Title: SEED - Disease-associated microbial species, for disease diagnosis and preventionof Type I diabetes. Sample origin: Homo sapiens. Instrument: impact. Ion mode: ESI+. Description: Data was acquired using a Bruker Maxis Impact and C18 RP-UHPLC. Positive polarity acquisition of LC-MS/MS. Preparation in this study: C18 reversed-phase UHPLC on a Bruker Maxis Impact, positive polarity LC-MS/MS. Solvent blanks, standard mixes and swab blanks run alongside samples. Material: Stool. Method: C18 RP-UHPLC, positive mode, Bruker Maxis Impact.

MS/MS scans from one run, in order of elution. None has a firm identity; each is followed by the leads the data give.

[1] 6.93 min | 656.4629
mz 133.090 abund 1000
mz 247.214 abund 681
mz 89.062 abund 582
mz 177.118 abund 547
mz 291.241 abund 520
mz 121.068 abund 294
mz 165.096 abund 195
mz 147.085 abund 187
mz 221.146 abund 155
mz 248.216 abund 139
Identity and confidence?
Best ion formula, uncertain: C32H66NO12+. This spectrum alone may not be enough to confirm it. Some main peaks are unassigned, so the spectrum may be mixed.

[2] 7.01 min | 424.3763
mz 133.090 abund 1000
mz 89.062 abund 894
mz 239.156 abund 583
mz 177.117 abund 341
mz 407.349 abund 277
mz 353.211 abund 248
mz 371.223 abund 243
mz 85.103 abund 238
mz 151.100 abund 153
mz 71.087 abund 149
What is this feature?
Losses from the precursor: NH3 to 407.349. Small ions: 85.103 C6H13+, 71.087 C5H11+.

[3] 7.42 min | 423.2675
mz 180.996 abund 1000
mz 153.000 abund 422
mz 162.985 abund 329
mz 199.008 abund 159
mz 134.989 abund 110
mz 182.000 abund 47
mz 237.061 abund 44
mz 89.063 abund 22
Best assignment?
Ranked ion formulas (unconfirmed): C23H39N2O3S+, score 0.23.

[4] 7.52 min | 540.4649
mz 133.090 abund 1000
mz 177.118 abund 584
mz 89.063 abund 505
mz 327.214 abund 343 C18H31O5+
mz 523.440 abund 298 C32H59O5+ (loss of NH3)
mz 103.043 abund 247
mz 85.104 abund 172
mz 221.146 abund 118
mz 524.440 abund 109
mz 340.332 abund 104
Identity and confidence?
Best ion formula, uncertain: C32H62NO5+.

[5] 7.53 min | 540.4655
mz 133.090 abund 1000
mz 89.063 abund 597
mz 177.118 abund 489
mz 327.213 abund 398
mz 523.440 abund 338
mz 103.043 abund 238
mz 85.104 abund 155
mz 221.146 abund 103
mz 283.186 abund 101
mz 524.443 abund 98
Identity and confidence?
Losses from the precursor: NH3 to 523.440.

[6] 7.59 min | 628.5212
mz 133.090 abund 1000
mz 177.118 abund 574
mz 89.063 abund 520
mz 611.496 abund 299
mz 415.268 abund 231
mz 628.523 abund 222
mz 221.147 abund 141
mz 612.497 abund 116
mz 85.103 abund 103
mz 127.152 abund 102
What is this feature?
Losses from the precursor: NH3 to 611.496. Small ions: 85.103 C6H13+.

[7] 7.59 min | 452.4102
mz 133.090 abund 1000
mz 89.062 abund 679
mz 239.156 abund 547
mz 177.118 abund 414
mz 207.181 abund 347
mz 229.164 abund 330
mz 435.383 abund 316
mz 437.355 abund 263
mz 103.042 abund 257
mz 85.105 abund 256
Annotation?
Losses from the precursor: NH3 to 435.383.

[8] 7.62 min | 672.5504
mz 133.090 abund 1000
mz 177.118 abund 474
mz 89.063 abund 474
mz 672.550 abund 368 C38H74NO8+ precursor
mz 655.521 abund 278 C38H71O8+ (loss of NH3)
mz 355.294 abund 195
mz 459.294 abund 180 C24H43O8+
mz 221.146 abund 144
mz 656.525 abund 113
mz 85.105 abund 105
What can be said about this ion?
Best ion formula, uncertain: C38H74NO8+. This spectrum alone may not be enough to confirm it.

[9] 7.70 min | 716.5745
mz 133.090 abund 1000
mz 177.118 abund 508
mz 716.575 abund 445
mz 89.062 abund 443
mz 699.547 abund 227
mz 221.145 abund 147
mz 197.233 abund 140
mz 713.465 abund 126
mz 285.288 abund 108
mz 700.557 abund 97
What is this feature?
Best ion formula, uncertain: C40H78NO9+. This spectrum alone may not be enough to confirm it.

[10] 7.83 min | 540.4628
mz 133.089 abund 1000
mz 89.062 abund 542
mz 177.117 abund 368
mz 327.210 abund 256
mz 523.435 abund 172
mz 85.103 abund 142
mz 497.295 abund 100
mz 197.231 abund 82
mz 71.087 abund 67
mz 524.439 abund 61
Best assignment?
Losses from the precursor: NH3 to 523.435. Small ions: 85.103 C6H13+, 71.087 C5H11+.

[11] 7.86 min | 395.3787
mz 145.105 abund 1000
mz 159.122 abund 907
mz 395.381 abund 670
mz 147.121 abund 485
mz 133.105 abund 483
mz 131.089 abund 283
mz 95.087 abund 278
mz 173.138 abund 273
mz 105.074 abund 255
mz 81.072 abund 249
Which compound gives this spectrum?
Small ions: 95.087 C7H11+.

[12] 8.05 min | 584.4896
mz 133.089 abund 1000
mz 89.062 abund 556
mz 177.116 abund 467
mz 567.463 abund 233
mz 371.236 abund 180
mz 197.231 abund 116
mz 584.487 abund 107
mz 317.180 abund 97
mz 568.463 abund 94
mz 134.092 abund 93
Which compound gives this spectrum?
Losses from the precursor: NH3 to 567.463. Small ions: 89.062 C4H9O2+. Commonly read as 89.062 (polyethylene glycol unit), though other structures fit.

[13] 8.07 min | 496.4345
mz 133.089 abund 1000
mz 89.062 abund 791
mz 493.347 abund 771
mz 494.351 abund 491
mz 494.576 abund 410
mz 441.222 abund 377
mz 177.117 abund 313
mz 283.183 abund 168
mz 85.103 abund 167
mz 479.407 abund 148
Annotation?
Losses from the precursor: NH3 to 479.407. Small ions: 85.103 C6H13+.

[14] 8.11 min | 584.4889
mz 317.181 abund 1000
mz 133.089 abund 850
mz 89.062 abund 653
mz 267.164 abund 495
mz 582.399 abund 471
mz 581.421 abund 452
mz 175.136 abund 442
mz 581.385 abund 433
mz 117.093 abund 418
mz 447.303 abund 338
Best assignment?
Small ions: 117.093 C6H13O2+, 89.062 C4H9O2+. Commonly read as 89.062 (polyethylene glycol unit), though other structures fit.

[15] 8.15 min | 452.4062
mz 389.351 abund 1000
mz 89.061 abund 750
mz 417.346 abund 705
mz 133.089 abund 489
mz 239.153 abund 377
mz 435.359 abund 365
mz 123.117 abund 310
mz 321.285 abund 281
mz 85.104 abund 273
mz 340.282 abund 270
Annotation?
Small ions: 89.061 C4H9O2+. Commonly read as 89.061 (polyethylene glycol unit), though other structures fit.

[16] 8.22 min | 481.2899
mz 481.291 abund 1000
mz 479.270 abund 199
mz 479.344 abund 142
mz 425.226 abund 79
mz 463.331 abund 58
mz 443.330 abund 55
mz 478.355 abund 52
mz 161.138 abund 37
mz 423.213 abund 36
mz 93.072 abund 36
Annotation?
Best ion formula, uncertain: C32H37N2O2+. A better scan would help confirm this.

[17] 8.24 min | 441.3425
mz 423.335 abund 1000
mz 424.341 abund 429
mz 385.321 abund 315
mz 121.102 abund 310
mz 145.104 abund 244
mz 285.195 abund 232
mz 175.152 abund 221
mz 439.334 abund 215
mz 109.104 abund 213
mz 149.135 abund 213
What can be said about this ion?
Losses from the precursor: H2O to 423.335. Small ions: 149.135 C11H17+, 121.102 C9H13+.

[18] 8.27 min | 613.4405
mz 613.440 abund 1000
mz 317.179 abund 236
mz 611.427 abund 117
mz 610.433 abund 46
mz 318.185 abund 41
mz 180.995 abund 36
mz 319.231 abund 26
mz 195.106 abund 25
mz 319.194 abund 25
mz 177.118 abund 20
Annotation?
Not annotated.

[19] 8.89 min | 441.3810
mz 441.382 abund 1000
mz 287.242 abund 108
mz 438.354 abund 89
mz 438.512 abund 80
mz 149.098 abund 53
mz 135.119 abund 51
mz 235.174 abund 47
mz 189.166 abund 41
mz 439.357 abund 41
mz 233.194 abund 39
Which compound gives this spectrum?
Unassigned.

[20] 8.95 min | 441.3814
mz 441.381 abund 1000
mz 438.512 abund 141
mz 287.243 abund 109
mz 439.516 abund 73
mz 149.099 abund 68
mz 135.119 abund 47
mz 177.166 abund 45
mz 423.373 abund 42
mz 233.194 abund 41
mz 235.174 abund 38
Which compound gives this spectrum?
Losses from the precursor: H2O to 423.373.

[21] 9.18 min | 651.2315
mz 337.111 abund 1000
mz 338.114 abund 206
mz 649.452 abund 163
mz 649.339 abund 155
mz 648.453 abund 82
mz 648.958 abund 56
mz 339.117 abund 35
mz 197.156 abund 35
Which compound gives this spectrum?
Ranked ion formulas (unconfirmed): C31H39O15+, score 0.18.

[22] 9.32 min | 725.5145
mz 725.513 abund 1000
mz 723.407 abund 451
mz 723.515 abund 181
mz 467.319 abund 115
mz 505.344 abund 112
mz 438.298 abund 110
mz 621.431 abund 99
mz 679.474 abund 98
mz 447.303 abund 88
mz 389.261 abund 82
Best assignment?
Losses from the precursor: C2H6O to 679.474.

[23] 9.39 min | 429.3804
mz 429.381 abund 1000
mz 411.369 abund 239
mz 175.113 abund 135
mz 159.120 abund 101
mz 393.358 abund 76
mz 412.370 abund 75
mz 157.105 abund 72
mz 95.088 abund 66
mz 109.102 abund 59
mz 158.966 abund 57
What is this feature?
Losses from the precursor: H2O to 411.369, 2 H2O to 393.358. Small ions: 109.102 C8H13+.

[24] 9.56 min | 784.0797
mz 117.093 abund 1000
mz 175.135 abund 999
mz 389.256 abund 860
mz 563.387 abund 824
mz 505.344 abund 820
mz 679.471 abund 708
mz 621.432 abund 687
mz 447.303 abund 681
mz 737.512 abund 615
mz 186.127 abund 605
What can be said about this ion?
No confident match or formula.

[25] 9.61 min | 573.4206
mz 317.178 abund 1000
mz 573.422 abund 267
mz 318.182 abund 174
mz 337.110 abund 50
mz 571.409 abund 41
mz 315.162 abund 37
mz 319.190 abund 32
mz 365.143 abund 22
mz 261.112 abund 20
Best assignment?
Best ion formula, uncertain: C33H58NaO6+. A better scan would help confirm this. Some main peaks are unassigned, so the spectrum may be mixed.

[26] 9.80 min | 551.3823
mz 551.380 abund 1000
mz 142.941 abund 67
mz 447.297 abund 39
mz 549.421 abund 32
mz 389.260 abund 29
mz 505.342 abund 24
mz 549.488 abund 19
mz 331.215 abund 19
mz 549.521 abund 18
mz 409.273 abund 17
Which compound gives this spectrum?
Losses from the precursor: C2H6O to 505.342.

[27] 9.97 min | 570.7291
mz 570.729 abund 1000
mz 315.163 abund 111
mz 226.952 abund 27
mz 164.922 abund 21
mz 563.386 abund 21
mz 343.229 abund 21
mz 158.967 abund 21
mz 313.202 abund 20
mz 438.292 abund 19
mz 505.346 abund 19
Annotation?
Likely inorganic or metal-containing ion. A better scan would help confirm this.

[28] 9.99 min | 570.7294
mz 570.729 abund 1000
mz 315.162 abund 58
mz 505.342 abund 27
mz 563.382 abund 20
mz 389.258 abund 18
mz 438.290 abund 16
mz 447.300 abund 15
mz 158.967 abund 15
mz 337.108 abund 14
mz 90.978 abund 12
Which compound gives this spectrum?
Likely inorganic or metal-containing ion. A better scan would help confirm this.

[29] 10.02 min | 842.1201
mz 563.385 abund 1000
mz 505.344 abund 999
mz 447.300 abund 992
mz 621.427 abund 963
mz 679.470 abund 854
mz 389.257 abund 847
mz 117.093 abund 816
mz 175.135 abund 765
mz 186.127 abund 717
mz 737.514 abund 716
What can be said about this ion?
Not annotated.

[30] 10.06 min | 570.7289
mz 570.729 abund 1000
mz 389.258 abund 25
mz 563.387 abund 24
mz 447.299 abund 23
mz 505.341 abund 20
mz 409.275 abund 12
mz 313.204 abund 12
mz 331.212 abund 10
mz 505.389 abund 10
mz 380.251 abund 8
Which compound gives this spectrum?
Likely inorganic or metal-containing ion. A better scan would help confirm this.

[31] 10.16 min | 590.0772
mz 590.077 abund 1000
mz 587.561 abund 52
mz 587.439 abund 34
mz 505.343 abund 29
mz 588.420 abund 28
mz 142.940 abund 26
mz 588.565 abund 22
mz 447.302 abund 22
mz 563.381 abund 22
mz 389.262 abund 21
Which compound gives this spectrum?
Likely inorganic or metal-containing ion. A better scan would help confirm this.

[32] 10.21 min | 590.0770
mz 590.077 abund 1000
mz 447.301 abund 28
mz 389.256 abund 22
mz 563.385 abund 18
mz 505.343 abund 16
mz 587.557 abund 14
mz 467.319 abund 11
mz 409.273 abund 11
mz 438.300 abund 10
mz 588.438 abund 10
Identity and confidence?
Likely inorganic or metal-containing ion. A better scan would help confirm this.

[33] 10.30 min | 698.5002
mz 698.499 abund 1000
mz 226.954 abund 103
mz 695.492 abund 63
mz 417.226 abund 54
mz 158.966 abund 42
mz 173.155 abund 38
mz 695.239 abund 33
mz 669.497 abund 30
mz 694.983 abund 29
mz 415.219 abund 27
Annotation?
Likely inorganic or metal-containing ion. A better scan would help confirm this.

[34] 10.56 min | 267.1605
mz 267.160 abund 1000 C15H23O4+ precursor
mz 249.149 abund 238 C15H21O3+ (loss of H2O)
mz 265.145 abund 161
What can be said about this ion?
C15H23O4+; most likely C15H22O4 as [M+H]+. No structure assigned.
